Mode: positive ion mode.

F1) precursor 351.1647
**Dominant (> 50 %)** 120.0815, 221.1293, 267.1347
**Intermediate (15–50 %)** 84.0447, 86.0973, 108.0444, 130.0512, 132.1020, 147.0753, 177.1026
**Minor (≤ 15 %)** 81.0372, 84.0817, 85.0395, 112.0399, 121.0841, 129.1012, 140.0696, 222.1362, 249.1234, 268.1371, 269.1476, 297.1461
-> Low-mass fragments fit 120.0815 C8H10N+, 112.0399 C5H6NO2+, 86.0973 C5H12N+, 85.0395 C3H5N2O+, 84.0817 C5H10N+, 84.0447 C4H6NO+. It comes off at 1.5 min.

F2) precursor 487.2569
**Dominant (> 50 %)** 86.0972 [C5H12N+], 116.0719
**Intermediate (15–50 %)** 129.1021 [C6H13N2O+], 229.1546 [C11H21N2O3+], 231.1124 [C13H15N2O2+]
**Minor (≤ 15 %)** 86.0602 [C4H8NO+], 110.0728, 120.0820, 155.0912, 177.0216, 193.1338 [C11H17N2O+], 203.1125, 264.9909, 282.8842, 308.0956, 324.7760, 342.0992 [C18H16NO6+], 383.0532, 390.4474, 445.2426 [C23H33N4O5+ (loss of C2H2O)], 481.7173, 485.2157
-> Ion formula probably C25H35N4O6+. This scan alone may not settle the call. It comes off at 3.3 min.

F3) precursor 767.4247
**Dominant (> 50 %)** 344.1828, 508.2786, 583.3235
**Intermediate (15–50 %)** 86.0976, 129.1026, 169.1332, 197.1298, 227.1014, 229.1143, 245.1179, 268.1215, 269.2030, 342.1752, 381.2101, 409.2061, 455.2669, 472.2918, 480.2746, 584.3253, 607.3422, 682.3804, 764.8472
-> Low-mass fragments fit 129.1026 C6H13N2O+. It comes off at 3.8 min.

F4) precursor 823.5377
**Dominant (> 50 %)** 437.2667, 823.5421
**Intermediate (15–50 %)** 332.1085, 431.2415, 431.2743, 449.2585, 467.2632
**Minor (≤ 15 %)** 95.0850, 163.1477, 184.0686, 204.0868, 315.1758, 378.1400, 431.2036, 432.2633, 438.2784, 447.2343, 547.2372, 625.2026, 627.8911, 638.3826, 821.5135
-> Low-mass fragments fit 163.1477 C12H19+, 95.0850 C7H11+. It comes off at 6.0 min.

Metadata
Organism or sample type: Treponema denticola
Acquired on: maXis
Study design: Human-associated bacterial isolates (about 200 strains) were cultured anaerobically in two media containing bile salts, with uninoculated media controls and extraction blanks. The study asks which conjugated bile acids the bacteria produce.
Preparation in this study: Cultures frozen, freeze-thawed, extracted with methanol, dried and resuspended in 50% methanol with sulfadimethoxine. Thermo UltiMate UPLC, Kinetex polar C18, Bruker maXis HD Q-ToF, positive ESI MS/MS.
Material: bacterial culture
Extract: methanol
Medium: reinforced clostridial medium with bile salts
Strain: Treponema denticola ASLM
Time: 72 h anaerobic incubation
Method: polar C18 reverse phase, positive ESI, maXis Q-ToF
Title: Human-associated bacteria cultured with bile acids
